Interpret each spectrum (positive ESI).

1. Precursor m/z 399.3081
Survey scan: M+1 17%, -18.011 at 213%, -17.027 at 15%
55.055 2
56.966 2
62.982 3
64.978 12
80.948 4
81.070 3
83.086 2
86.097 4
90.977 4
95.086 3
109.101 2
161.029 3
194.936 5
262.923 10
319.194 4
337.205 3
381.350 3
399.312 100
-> Fragments with one fitting formula: 109.101 C8H13+, 95.086 C7H11+, 86.097 C5H12N+, 83.086 C6H11+, 81.070 C6H9+, 55.055 C4H7+. Commonly read as 86.097 (leucine or isoleucine immonium), though other structures fit. Retention 681 s. Energy setting: 40.

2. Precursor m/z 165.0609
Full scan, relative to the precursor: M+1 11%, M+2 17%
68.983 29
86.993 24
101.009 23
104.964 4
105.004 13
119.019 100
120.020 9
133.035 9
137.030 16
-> Probably not a sample metabolite as such: magnesium adduct ion, MgC4H13O5+. Retention 682 s. Energy setting: 40.

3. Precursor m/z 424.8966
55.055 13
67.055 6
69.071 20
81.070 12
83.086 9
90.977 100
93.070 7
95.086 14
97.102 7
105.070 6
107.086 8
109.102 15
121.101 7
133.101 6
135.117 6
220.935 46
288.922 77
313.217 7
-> Fragments with one fitting formula: 135.117 C10H15+, 133.101 C10H13+, 121.101 C9H13+, 109.102 C8H13+, 107.086 C8H11+, 105.070 C8H9+, 97.102 C7H13+, 95.086 C7H11+, 93.070 C7H9+, 83.086 C6H11+, 81.070 C6H9+, 69.071 C5H9+, 67.055 C5H7+, 55.055 C4H7+. The spectrum may be mixed. Retention 683 s. Energy setting: 40.

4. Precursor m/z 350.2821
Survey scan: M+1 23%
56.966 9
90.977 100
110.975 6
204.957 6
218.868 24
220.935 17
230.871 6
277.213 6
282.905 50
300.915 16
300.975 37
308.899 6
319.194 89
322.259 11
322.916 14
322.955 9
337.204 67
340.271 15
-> Composition C20H41KNO+; not identified further. This ion alone may not settle the call. Much of the strong signal is not assigned to this ion. Retention 683 s. Energy setting: 40.

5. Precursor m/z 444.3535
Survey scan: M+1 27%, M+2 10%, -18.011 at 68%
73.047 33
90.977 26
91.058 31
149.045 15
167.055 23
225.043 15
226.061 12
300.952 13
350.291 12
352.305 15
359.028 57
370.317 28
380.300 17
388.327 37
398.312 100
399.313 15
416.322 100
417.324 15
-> Losses from the precursor: C2H4 to 416.322, C2H6O to 398.312. Fragments with one fitting formula: 149.045 C5H9O5+. Retention 683 s. Energy setting: 40.

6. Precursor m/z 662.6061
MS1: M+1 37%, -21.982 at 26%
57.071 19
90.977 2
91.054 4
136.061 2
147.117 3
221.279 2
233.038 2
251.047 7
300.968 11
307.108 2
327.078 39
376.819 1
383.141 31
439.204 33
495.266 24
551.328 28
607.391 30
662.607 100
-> Fragments with one fitting formula: 147.117 C11H15+, 91.054 C7H7+, 57.071 C4H9+. Retention 683 s. Energy setting: 40.

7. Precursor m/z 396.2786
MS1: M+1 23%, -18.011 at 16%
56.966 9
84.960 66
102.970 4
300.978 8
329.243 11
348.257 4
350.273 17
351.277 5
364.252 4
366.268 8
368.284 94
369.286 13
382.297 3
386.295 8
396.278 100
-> Losses from the precursor: CO to 368.284, CH2O2 to 350.273. Retention 684 s. Energy setting: 40.

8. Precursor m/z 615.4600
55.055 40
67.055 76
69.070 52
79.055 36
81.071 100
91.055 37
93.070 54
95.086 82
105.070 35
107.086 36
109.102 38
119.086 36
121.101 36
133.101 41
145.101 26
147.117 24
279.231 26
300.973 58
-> Tentative composition C36H64NaO6+. The call may need more than this one scan. The spectrum may be mixed. Retention 684 s. Energy setting: 40.
Fragment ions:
  m/z 55.055 C4H7+
  m/z 67.055 C5H7+
  m/z 69.070 C5H9+
  m/z 79.055 C6H7+
  m/z 81.071 C6H9+
  m/z 91.055 C7H7+
  m/z 93.070 C7H9+
  m/z 95.086 C7H11+
  m/z 105.070 C8H9+
  m/z 107.086 C8H11+
  m/z 109.102 C8H13+
  m/z 119.086 C9H11+
  m/z 121.101 C9H13+
  m/z 133.101 C10H13+
  m/z 145.101 C11H13+
  m/z 147.117 C11H15+
  m/z 279.231 C16H32NaO2+

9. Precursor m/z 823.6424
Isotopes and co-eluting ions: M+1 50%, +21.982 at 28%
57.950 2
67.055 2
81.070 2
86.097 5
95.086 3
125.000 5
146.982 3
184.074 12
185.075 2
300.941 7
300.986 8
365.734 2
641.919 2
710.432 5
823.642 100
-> Fragments with one fitting formula: 95.086 C7H11+, 86.097 C5H12N+, 81.070 C6H9+, 67.055 C5H7+. Retention 684 s. Energy setting: 40.

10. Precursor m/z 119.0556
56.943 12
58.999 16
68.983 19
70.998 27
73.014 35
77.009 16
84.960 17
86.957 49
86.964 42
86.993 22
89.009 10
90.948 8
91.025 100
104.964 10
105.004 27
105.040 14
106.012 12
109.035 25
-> Losses from the precursor: C2H4 to 91.025, C2H6O to 73.014. The spectrum may be mixed. Retention 686 s. Energy setting: 40.

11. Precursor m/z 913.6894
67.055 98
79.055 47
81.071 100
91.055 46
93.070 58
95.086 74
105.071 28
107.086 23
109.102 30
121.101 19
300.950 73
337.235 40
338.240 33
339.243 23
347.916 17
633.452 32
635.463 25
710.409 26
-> Tentative composition C57H94NaO7+. The spectrum may be mixed. Retention 686 s. Energy setting: 40.
Fragment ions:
  m/z 67.055 C5H7+
  m/z 79.055 C6H7+
  m/z 81.071 C6H9+
  m/z 91.055 C7H7+
  m/z 93.070 C7H9+
  m/z 95.086 C7H11+
  m/z 105.071 C8H9+
  m/z 107.086 C8H11+
  m/z 109.102 C8H13+
  m/z 121.101 C9H13+
  m/z 337.235 C18H34NaO4+

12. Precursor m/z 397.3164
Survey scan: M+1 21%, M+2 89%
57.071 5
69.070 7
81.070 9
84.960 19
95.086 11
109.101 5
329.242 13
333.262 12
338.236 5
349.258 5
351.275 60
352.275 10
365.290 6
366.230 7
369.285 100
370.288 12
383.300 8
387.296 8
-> Losses from the precursor: C2H4 to 369.285, C2H6O to 351.275. Fragments with one fitting formula: 95.086 C7H11+, 81.070 C6H9+, 69.070 C5H9+, 57.071 C4H9+. Retention 686 s. Energy setting: 40.

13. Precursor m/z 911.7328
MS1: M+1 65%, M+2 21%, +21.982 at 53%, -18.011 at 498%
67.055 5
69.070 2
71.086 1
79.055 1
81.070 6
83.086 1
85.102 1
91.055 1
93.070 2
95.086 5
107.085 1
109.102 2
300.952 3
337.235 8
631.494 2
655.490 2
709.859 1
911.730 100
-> Tentative composition C55H100NaO8+. Retention 687 s. Energy setting: 40.
Fragment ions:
  m/z 67.055 C5H7+
  m/z 69.070 C5H9+
  m/z 71.086 C5H11+
  m/z 79.055 C6H7+
  m/z 81.070 C6H9+
  m/z 83.086 C6H11+
  m/z 85.102 C6H13+
  m/z 91.055 C7H7+
  m/z 93.070 C7H9+
  m/z 95.086 C7H11+
  m/z 107.085 C8H11+
  m/z 109.102 C8H13+
  m/z 337.235 C18H34NaO4+
  m/z 655.490 C39H68NaO6+
  m/z 911.730 C55H100NaO8+ precursor

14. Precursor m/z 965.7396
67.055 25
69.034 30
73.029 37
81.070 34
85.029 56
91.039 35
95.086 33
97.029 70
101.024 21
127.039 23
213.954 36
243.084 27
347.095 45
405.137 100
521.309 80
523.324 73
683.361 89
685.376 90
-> Fragments with one fitting formula: 101.024 C4H5O3+, 97.029 C5H5O2+, 95.086 C7H11+, 91.039 C3H7O3+, 85.029 C4H5O2+, 81.070 C6H9+, 73.029 C3H5O2+, 69.034 C4H5O+, 67.055 C5H7+. The spectrum may be mixed. Retention 687 s. Energy setting: 40.

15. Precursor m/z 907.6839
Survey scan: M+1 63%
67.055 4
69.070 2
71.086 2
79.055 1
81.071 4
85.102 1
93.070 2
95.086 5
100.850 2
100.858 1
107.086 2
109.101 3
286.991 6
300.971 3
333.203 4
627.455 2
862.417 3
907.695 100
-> Fragments with one fitting formula: 109.101 C8H13+, 107.086 C8H11+, 95.086 C7H11+, 93.070 C7H9+, 85.102 C6H13+, 81.071 C6H9+, 79.055 C6H7+, 71.086 C5H11+, 69.070 C5H9+, 67.055 C5H7+. Retention 688 s. Energy setting: 40.

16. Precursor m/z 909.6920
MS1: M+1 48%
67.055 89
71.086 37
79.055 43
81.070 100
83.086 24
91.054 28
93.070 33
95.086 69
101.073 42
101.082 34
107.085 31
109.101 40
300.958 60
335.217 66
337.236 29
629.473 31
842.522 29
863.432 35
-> Fragments with one fitting formula: 109.101 C8H13+, 107.085 C8H11+, 101.082 C3H9N4+, 95.086 C7H11+, 93.070 C7H9+, 91.054 C7H7+, 83.086 C6H11+, 81.070 C6H9+, 79.055 C6H7+, 71.086 C5H11+, 67.055 C5H7+. Commonly read as 91.054 (benzyl or tropylium), though other structures fit. Retention 688 s. Energy setting: 40.

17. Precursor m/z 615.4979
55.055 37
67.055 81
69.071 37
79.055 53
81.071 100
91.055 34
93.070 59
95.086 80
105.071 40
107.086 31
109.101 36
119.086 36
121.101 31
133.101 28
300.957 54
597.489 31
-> Likely formula C39H66O5 ([M+H]+, ion C39H67O5+). This scan alone may not settle the call. The spectrum may be mixed. Retention 689 s. Energy setting: 40.
Fragment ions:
  m/z 55.055 C4H7+
  m/z 67.055 C5H7+
  m/z 69.071 C5H9+
  m/z 79.055 C6H7+
  m/z 81.071 C6H9+
  m/z 91.055 C7H7+
  m/z 93.070 C7H9+
  m/z 95.086 C7H11+
  m/z 105.071 C8H9+
  m/z 107.086 C8H11+
  m/z 109.101 C8H13+
  m/z 119.086 C9H11+
  m/z 121.101 C9H13+
  m/z 133.101 C10H13+
  m/z 597.489 C39H65O4+ (loss of H2O)

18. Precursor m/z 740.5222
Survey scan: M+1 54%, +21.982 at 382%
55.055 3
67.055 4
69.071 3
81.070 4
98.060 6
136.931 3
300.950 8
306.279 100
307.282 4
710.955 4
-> Tentatively LNAPE 18:2/N-18:2, CCCCCC=CCC=CCCCCCCCC(=O)NCCOP(=O)(O)OCC(O)COC(=O)CCCCCCCC=CCC=CCCCCC or a related isomer (C41H74NO8P, [M+H]+). Likely class: Glycerophospholipids. Retention 690 s. Energy setting: 40.
Fragment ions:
  m/z 98.060 C5H8NO+
  m/z 306.279 C20H36NO+
Ranked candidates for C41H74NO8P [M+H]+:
  LNAPE 18:2/N-18:2, CCCCCC=CCC=CCCCCCCCC(=O)NCCOP(=O)(O)OCC(O)COC(=O)CCCCCCCC=CCC=CCCCCC 0.59
  other 0.41

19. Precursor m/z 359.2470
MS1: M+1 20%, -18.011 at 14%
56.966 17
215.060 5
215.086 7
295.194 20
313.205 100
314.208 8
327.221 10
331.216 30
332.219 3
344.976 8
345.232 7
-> Losses from the precursor: C2H4 to 331.216, CH4O to 327.221. Retention 691 s. Energy setting: 40.

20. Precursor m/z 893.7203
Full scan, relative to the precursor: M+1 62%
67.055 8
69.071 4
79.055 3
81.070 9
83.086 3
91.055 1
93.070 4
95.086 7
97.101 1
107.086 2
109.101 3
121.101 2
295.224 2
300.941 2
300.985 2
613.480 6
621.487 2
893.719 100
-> Tentative composition C55H98NaO7+. Retention 692 s. Energy setting: 40.
Fragment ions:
  m/z 67.055 C5H7+
  m/z 69.071 C5H9+
  m/z 79.055 C6H7+
  m/z 81.070 C6H9+
  m/z 83.086 C6H11+
  m/z 91.055 C7H7+
  m/z 93.070 C7H9+
  m/z 95.086 C7H11+
  m/z 97.101 C7H13+
  m/z 107.086 C8H11+
  m/z 109.101 C8H13+
  m/z 121.101 C9H13+
  m/z 295.224 C16H32NaO3+
  m/z 613.480 C37H66NaO5+
  m/z 621.487 C39H66NaO4+
  m/z 893.719 C55H98NaO7+ precursor

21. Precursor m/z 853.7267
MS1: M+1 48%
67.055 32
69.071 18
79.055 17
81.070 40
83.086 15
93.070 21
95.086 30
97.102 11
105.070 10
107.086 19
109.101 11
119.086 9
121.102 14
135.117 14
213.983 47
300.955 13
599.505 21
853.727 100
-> Fragments with one fitting formula: 135.117 C10H15+, 121.102 C9H13+, 119.086 C9H11+, 109.101 C8H13+, 107.086 C8H11+, 105.070 C8H9+, 97.102 C7H13+, 95.086 C7H11+, 93.070 C7H9+, 83.086 C6H11+, 81.070 C6H9+, 79.055 C6H7+, 69.071 C5H9+, 67.055 C5H7+. Retention 692 s. Energy setting: 40.

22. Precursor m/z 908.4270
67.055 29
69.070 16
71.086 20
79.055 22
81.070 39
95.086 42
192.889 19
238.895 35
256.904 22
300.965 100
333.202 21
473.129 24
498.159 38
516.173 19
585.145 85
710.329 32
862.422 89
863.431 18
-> Losses from the precursor: CH2O2 to 862.422. Fragments with one fitting formula: 95.086 C7H11+, 81.070 C6H9+, 79.055 C6H7+, 71.086 C5H11+, 69.070 C5H9+, 67.055 C5H7+. The spectrum may be mixed. Retention 693 s. Energy setting: 40.

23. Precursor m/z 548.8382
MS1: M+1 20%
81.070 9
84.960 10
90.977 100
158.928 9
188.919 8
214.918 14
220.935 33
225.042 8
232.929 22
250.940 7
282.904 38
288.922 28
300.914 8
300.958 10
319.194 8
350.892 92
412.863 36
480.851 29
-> Likely inorganic or metal-containing ion. Retention 693 s. Energy setting: 40.

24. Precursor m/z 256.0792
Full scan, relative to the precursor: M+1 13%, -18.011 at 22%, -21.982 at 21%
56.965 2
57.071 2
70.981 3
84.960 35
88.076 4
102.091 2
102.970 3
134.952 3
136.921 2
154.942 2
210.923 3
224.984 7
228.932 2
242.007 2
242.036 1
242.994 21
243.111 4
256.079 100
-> Fragments with one fitting formula: 88.076 C4H10NO+, 57.071 C4H9+. Retention 693 s. Energy setting: 40.

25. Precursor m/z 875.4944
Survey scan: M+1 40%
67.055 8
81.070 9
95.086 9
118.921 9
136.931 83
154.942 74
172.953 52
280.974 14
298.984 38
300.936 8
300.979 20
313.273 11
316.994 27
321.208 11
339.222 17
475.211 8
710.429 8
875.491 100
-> Fragments with one fitting formula: 95.086 C7H11+, 81.070 C6H9+, 67.055 C5H7+. Retention 693 s. Energy setting: 40.

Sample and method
Organism: Triticum aestivum
Mass spectrometer: Thermo Q Exactive HF-X Orbitrap
Strain: Zhoumai 22
Material: grain
Extract: 80% methanol
Method: positive polarity, C18
This injection: cultivar: ZM22; sample source: wheat grains
Data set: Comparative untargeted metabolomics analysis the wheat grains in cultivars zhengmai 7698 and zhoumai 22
